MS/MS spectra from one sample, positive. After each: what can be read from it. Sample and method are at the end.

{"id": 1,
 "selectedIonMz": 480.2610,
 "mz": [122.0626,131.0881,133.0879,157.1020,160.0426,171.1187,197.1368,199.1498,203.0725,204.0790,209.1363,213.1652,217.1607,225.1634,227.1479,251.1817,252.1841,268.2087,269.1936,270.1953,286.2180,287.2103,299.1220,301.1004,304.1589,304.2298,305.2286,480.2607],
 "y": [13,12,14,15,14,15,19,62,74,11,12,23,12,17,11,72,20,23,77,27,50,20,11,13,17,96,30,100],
 "assignment": ["","","C6H13O3+","C12H13+","","C13H15+","","C15H19+","C12H11O3+","C12H12O3+•","","C16H21+","C15H21O+","","","C19H23+","","C19H26N+","C19H25O+","","C19H28NO+","","","","C17H22NO4+","C19H30NO2+","C23H29+","C25H38NO8+ (precursor)"]}
ID: Likely formula C25H37NO8 ([M+H]+, ion C25H38NO8+). RT 3.1 min.

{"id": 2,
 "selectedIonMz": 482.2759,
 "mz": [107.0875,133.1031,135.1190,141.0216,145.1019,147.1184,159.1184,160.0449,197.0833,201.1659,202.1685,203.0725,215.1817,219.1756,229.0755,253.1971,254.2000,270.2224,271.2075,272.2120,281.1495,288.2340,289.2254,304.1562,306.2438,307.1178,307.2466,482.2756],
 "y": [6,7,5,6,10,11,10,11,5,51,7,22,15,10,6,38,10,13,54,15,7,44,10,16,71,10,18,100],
 "assignment": ["C8H11+","C10H13+","C10H15+","","C11H13+","C11H15+","C12H15+","","C10H13O4+","C15H21+","","C12H11O3+","C16H23+","C15H23O+","","C19H25+","","C19H28N+","C19H27O+","","","C19H30NO+","","C17H22NO4+","C19H32NO2+","","","C25H40NO8+ (precursor)"]}
ID: Likely formula C25H39NO8 ([M+H]+, ion C25H40NO8+). Likely class: Steroids and steroid derivatives. RT 3.3 min.

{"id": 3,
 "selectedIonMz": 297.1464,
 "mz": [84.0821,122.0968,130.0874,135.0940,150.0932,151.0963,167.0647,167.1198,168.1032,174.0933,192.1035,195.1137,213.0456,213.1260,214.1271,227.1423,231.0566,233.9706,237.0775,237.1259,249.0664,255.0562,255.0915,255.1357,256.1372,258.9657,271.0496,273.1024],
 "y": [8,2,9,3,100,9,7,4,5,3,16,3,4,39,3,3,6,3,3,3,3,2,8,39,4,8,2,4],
 "assignment": ["C5H10N+","","C6H12NO2+","","C9H12NO+","","","C9H15N2O+","C9H14NO2+","","C11H14NO2+","","","C10H17N2O3+","","","","","","","","","","C12H19N2O4+","","","",""]}
ID: Likely formula C14H20N2O5 ([M+H]+, ion C14H21N2O5+). Likely class: Carboxylic acids and derivatives. RT 2.9 min.

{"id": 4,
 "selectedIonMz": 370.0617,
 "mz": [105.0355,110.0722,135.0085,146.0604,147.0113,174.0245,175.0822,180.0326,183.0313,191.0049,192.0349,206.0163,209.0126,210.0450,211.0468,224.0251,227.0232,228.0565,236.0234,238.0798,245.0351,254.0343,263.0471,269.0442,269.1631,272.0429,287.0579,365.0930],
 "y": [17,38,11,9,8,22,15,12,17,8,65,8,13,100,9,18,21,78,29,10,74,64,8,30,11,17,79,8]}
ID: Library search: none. Tentative formulas, best first: C18H13ClN3O4+ (90% of fragment height). RT 1.4 min.

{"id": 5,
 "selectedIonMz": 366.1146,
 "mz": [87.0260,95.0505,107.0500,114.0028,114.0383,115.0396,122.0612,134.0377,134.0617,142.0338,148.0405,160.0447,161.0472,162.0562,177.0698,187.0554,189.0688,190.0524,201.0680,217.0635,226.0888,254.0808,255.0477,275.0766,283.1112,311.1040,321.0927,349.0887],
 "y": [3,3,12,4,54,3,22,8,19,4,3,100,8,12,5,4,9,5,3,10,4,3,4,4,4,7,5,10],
 "assignment": ["","","C7H7O+","C4H4NOS+","C5H8NS+","","C7H8NO+","","C8H8NO+","","","C6H10NO2S+","","C9H8NO2+","C6H13N2O2S+","","C10H9N2O2+","C10H8NO3+","","C11H9N2O3+","","","","C15H15O3S+","","","C15H17N2O4S+","C16H17N2O5S+"]}
ID: Likely Amoxicillin, CC1(C)SC2C(NC(=O)C(N)c3ccc(O)cc3)C(=O)N2C1C(=O)O or a close isomer (C16H19N3O5S, [M+H]+). RT 3.3 min.
Possible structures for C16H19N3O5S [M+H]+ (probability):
- 39% Amoxicillin, CC1(C)SC2C(NC(=O)C(N)c3ccc(O)cc3)C(=O)N2C1C(=O)O
- 6% amoxicillin diketopiperazine, CC1(C)SC(C2NC(=O)C(c3ccc(O)cc3)NC2=O)NC1C(=O)O
- 6% CC1(C)SC2(N)C(C(=O)C(N)c3ccc(O)cc3)C(=O)N2C1C(=O)O
- 49% none of these

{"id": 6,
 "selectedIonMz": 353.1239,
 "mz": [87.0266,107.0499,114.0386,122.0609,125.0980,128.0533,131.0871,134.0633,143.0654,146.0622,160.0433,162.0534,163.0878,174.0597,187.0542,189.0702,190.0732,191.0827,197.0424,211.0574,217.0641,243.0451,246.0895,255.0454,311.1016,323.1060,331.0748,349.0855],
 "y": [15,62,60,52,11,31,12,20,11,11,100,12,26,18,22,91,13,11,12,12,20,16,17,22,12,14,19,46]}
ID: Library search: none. Formula: undetermined. Small ions: 131.0871 C10H11+, 125.0980 C8H13O+. RT 3.1 min.

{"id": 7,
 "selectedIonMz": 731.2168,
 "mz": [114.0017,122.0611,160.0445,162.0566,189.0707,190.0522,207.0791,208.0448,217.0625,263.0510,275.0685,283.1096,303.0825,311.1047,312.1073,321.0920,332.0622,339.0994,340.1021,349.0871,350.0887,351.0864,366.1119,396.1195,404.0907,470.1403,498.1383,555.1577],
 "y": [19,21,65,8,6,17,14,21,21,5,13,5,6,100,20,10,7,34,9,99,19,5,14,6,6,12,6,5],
 "assignment": ["C4H4NOS+","C7H8NO+","C6H10NO2S+","C9H8NO2+","","C10H8NO3+","C10H11N2O3+","C10H10NO2S+","","","","","","","","","","","","","","","","","","","",""]}
ID: Likely CC1(C)SC(C(NC(=O)C(N)c2ccc(O)cc2)C(=O)NC(C(=O)NC2C(=O)N3C2SC(C)(C)C3C(=O)O)c2ccc(O)cc2)NC1C(=O)O or a close isomer (C32H38N6O10S2, [M+H]+). Likely class: Peptidomimetics. RT 3.3 min.
Possible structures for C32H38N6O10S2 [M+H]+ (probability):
- 77% CC1(C)SC(C(NC(=O)C(N)c2ccc(O)cc2)C(=O)NC(C(=O)NC2C(=O)N3C2SC(C)(C)C3C(=O)O)c2ccc(O)cc2)NC1C(=O)O
- 23% none of these

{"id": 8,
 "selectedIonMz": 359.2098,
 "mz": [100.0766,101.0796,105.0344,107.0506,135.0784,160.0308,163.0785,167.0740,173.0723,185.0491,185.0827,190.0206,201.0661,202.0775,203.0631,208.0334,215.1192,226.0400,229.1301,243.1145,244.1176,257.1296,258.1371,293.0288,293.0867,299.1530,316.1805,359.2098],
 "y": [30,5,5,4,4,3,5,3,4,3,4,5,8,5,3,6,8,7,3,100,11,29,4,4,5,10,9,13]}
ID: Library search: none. Tentative formulas, best first: C19H27N4O3+ (65% of fragment height). RT 2.2 min.

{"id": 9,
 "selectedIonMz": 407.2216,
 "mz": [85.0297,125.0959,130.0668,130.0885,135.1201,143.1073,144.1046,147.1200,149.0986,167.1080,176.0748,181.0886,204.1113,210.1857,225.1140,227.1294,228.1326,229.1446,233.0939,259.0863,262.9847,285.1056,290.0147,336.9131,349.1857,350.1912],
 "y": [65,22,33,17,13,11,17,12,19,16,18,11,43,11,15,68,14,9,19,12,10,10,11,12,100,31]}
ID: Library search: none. Formula: undetermined. Small ions: 130.0668 C9H8N+, 85.0297 C4H5O2+. RT 2.8 min.

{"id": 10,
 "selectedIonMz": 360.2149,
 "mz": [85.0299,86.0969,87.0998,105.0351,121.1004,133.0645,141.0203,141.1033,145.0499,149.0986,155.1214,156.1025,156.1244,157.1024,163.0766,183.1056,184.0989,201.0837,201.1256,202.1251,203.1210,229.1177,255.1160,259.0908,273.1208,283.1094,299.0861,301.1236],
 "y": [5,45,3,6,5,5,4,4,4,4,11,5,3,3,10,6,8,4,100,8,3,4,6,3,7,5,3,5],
 "assignment": ["C4H5O2+","C5H12N+","","C7H5O+","","","","","","","","C8H14NO2+","","","C10H11O2+","","C9H14NO3+","","C9H17N2O3+","C13H16NO+","","","","","","","",""]}
ID: Likely formula C16H29N3O6 ([M+H]+, ion C16H30N3O6+). RT 3.2 min.
Possible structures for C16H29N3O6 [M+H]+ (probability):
- 14% Asp-Ile-Leu, CCC(C)C(NC(=O)C(N)CC(=O)O)C(=O)NC(CC(C)C)C(=O)O
- 10% Ile-Asp-Ile, CCC(C)C(N)C(=O)NC(CC(=O)O)C(=O)NC(C(=O)O)C(C)CC
- 10% Leu-Asp-Ile, CCC(C)C(NC(=O)C(CC(=O)O)NC(=O)C(N)CC(C)C)C(=O)O
- 10% Leu-Asp-Leu, CC(C)CC(N)C(=O)NC(CC(=O)O)C(=O)NC(CC(C)C)C(=O)O
- 10% Asp-Ile-Ile, CCC(C)C(NC(=O)C(NC(=O)C(N)CC(=O)O)C(C)CC)C(=O)O
- 46% none of these

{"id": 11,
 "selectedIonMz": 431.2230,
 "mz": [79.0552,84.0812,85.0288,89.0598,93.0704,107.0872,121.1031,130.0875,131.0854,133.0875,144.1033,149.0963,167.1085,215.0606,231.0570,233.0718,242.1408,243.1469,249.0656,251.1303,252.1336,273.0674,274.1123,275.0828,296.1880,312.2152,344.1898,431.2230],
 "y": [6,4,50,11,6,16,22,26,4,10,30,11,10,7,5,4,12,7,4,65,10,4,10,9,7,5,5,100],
 "assignment": ["C6H7+","C5H10N+","C4H5O2+","C4H9O2+","C7H9+","C8H11+","C9H13+","C6H12NO2+","C10H11+","C6H13O3+","C7H14NO2+","C10H13O+","C10H15O2+","","","","C12H20NO4+","","","C14H19O4+","","","C12H20NO4S+","C11H17NO5S+•","C16H26NO4+","","","C20H35N2O6S+ (precursor)"]}
ID: Tentative composition C20H35N2O6S+. RT 3.0 min.

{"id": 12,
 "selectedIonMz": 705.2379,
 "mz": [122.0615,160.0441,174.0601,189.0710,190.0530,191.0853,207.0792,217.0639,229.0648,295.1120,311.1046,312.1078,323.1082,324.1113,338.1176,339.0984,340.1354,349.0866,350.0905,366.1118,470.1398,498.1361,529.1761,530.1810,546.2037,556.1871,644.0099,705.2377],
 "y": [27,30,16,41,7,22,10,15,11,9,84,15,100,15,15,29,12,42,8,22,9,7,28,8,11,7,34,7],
 "assignment": ["C7H8NO+","C6H10NO2S+","C7H12NO2S+","","","","C10H11N2O3+","C11H9N2O3+","","","","","","","","","","","","","","","","","","","","C31H41N6O9S2+ (precursor)"]}
ID: Tentatively CC1(C)SC(CNC(=O)C(NC(=O)C(NC(=O)C(N)c2ccc(O)cc2)C2NC(C(=O)O)C(C)(C)S2)c2ccc(O)cc2)NC1C(=O)O or a related isomer (C31H40N6O9S2, [M+H]+). Likely class: Carboxylic acids and derivatives. RT 3.1 min.
Possible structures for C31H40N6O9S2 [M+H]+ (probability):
- 39% CC1(C)SC(CNC(=O)C(NC(=O)C(NC(=O)C(N)c2ccc(O)cc2)C2NC(C(=O)O)C(C)(C)S2)c2ccc(O)cc2)NC1C(=O)O
- 61% none of these

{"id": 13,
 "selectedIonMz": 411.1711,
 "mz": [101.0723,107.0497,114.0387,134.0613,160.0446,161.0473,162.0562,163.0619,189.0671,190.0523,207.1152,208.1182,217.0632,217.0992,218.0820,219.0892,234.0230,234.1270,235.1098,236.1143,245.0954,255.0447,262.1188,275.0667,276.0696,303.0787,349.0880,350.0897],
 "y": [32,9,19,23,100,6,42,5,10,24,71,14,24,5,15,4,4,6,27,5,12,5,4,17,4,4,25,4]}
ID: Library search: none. Tentative formulas, best first: C18H27N4O5S+ (95% of fragment height). Small ions: 101.0723 C4H9N2O+. RT 2.4 min.

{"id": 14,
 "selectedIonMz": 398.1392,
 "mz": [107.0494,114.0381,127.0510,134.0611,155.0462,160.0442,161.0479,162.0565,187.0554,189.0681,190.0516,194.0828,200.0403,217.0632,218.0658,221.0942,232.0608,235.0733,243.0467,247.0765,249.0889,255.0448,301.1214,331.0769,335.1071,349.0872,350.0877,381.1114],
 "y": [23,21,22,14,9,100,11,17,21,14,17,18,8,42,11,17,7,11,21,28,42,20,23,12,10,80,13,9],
 "assignment": ["C7H7O+","C5H8NS+","C5H7N2O2+","C8H8NO+","C6H7N2O3+","C6H10NO2S+","","C9H8NO2+","","C10H9N2O2+","C10H8NO3+","C10H12NO3+","C8H10NO3S+","C11H9N2O3+","","C11H13N2O3+","","C11H11N2O4+","C9H11N2O4S+","C9H15N2O4S+","C12H13N2O4+","C10H11N2O4S+","C16H17N2O4+","C16H15N2O4S+","C16H19N2O4S+","C16H17N2O5S+","",""]}
ID: Tentative composition C17H24N3O6S+. RT 2.4 min.
Possible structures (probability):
- 30% COC(=O)C(NC(=O)C(N)c1ccc(O)cc1)C1NC(C(=O)O)C(C)(C)S1 as [M+H]+
- 7% COC1(NC(=O)Cc2ccccc2O)C(=O)N2C(C(=O)O)C(C)(C)SC21 as [M+NH4]+
- 3% COC1(NC(=O)Cc2cccc(O)c2)C(=O)N2C(C(=O)O)C(C)(C)SC21 as [M+NH4]+
- 3% COC1(NC(=O)COc2ccccc2)C(=O)N2C(C(=O)O)C(C)(C)SC21 as [M+NH4]+
- 57% none of these

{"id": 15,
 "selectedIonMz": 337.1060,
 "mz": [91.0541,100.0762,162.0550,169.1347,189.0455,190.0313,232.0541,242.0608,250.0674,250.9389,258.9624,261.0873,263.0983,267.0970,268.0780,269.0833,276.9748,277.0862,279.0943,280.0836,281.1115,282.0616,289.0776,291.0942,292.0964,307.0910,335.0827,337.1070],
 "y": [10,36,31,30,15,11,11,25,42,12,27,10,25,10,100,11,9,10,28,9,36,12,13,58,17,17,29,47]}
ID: Tentative composition C18H18NaO5+. This ion alone may not settle the call. Much of the strong signal is not assigned to this ion. RT 1.9 min.

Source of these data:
Source: Homo sapiens
Mass spectrometer: impact
Preparation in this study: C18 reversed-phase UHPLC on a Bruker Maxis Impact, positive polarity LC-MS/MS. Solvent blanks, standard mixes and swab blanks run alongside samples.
Material: Urine
Clinical group: type 1 diabetes
Method: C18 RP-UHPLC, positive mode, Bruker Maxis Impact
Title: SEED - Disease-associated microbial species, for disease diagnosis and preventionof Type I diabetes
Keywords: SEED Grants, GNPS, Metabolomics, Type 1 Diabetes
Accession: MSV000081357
